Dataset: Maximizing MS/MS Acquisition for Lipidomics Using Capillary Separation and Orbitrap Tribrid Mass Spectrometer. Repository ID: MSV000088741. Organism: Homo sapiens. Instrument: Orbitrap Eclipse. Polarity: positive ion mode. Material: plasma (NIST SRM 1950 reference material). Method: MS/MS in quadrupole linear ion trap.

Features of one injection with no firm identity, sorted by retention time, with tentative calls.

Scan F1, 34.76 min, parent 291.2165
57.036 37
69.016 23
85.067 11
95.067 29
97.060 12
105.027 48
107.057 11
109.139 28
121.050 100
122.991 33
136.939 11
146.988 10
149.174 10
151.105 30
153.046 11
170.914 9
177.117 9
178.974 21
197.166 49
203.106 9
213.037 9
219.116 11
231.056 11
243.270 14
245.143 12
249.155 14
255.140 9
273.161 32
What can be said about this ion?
Best ion formula, uncertain: C15H31O5+. Some main peaks are unassigned, so the spectrum may be mixed.

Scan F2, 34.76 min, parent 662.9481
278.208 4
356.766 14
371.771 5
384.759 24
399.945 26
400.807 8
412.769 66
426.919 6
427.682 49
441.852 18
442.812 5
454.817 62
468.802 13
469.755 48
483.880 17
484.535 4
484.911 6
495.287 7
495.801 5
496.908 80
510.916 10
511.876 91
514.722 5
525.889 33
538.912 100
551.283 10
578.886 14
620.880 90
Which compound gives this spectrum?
Reads as inorganic or metal-containing ion. Estimated probability 0.65.

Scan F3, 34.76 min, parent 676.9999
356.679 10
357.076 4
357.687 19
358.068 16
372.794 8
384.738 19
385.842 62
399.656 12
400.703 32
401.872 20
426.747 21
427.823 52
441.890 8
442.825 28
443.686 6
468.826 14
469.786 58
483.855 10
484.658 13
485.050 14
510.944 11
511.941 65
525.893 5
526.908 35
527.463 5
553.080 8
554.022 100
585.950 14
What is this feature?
Reads as inorganic or metal-containing ion. Estimated probability 0.65.

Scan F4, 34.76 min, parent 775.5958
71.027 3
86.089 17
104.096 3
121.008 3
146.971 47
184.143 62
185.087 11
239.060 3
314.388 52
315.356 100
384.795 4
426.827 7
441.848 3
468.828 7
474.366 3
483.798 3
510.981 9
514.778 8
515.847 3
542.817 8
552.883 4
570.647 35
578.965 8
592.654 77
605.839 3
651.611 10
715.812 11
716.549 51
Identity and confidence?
Best ion formula, uncertain: C42H84N2O8P+.

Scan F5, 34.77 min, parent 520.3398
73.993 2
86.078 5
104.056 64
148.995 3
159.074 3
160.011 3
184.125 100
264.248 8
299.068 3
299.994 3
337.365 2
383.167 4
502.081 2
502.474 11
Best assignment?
C26H51NO7P+; most likely C26H50NO7P as [M+H]+. No structure assigned. This scan alone may not settle the call. Estimated probability 0.79.

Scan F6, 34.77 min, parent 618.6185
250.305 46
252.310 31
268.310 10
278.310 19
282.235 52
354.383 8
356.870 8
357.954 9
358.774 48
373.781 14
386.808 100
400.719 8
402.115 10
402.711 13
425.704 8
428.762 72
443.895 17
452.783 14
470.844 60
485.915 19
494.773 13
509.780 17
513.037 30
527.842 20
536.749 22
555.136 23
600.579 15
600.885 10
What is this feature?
Reads as inorganic or metal-containing ion. Estimated probability 0.65.

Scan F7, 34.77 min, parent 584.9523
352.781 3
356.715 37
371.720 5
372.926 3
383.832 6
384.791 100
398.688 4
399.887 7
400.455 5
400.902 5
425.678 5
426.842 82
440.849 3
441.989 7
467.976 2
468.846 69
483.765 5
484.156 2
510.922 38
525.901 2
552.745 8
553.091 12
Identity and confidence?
Reads as inorganic or metal-containing ion. Estimated probability 0.65.

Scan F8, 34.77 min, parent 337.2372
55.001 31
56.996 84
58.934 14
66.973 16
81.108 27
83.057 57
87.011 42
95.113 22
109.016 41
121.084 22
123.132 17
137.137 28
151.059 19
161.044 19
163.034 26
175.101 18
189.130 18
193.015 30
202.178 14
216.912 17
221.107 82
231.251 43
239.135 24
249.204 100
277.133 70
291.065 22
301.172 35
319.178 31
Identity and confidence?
Best ion formula, uncertain: C20H33O4+.

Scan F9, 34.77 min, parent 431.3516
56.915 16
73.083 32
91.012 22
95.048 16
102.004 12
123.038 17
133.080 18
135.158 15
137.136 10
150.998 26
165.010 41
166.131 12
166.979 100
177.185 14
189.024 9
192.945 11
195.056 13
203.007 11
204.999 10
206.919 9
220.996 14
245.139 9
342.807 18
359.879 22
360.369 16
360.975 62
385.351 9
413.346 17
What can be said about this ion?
Best ion formula, uncertain: C28H47O3+. Some main peaks are unassigned, so the spectrum may be mixed.

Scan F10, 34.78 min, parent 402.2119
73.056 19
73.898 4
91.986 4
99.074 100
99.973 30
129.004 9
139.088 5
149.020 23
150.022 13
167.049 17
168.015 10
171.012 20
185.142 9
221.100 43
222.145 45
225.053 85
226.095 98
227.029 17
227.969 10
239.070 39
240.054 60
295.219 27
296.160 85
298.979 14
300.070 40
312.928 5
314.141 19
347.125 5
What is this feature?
Reads as siloxane background ion. This scan alone may not settle the call. Estimated probability 0.93.

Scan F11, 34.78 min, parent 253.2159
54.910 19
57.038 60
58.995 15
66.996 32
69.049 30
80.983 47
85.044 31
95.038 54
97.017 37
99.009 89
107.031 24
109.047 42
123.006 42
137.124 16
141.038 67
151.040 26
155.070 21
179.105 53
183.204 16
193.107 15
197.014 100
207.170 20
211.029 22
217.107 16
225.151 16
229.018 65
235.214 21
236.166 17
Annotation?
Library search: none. No formula scored well.

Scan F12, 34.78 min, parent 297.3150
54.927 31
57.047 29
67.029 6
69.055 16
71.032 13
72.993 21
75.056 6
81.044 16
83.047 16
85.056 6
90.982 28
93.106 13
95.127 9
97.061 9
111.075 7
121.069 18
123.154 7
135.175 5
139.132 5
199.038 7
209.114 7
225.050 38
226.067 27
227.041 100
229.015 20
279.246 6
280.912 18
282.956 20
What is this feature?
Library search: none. No formula scored well.

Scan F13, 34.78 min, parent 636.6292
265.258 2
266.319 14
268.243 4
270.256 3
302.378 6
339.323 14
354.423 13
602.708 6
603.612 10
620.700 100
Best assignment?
Best ion formula, uncertain: C41H82NO3+. This scan alone may not settle the call. Some main peaks are unassigned, so the spectrum may be mixed.

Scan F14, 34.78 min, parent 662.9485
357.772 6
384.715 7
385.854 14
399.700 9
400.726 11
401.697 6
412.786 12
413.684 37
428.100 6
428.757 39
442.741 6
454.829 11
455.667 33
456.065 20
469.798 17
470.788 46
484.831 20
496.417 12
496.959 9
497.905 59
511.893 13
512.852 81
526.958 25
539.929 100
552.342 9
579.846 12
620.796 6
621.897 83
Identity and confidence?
Reads as inorganic or metal-containing ion. Estimated probability 0.65.

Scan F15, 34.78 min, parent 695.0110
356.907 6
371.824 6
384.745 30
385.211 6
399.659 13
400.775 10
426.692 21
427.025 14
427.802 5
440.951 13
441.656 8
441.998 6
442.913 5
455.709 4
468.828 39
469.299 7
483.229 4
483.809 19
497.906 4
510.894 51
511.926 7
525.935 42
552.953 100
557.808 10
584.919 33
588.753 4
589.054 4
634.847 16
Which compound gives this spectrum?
Reads as inorganic or metal-containing ion. Estimated probability 0.65.

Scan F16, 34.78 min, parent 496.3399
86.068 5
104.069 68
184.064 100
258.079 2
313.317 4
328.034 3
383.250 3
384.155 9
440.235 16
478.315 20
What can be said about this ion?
Best ion formula, uncertain: C24H51NO7P+.

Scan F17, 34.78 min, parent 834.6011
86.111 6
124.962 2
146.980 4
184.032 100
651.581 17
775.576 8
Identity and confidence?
Best ion formula, uncertain: C48H85NO8P+. This scan alone may not settle the call.

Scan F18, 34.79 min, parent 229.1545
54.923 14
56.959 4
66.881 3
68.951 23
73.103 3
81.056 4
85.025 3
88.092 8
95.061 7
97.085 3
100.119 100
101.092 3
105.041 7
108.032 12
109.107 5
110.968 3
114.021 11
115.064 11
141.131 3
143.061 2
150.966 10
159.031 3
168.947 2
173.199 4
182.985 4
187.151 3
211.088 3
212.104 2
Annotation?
Best ion formula, uncertain: C11H21N2O3+. This scan alone may not settle the call. Some main peaks are unassigned, so the spectrum may be mixed.

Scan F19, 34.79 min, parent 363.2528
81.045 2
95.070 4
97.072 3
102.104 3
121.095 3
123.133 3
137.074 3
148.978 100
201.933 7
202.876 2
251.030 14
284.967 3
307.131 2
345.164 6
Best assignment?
Composition C22H35O4+; not identified further. This scan alone may not settle the call. Some main peaks are unassigned, so the spectrum may be mixed.
